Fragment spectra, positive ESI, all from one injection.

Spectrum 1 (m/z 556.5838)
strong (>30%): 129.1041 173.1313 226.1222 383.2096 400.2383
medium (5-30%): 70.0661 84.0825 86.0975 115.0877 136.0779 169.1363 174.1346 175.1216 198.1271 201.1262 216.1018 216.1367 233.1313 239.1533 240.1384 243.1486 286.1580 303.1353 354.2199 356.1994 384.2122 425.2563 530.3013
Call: By mass alone: 173.1313 C13H17+. Retention 190 s.

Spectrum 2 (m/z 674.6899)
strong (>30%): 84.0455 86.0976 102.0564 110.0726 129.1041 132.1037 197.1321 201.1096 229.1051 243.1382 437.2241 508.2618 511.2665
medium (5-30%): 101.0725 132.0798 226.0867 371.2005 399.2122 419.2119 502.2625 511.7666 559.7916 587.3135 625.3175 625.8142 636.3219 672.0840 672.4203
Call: By mass alone: 132.0798 C9H10N+. Retention 196 s.

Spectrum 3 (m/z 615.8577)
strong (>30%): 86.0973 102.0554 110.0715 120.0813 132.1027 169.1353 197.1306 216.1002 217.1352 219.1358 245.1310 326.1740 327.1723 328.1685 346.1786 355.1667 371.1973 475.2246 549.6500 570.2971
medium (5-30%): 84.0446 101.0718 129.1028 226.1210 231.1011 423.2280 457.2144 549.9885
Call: Unknown. Retention 211 s.

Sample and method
Sample origin: Mus musculus
MS platform: impact
Method: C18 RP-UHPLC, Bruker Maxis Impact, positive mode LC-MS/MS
Keywords: GNPS, Metabolomics, mus musculus
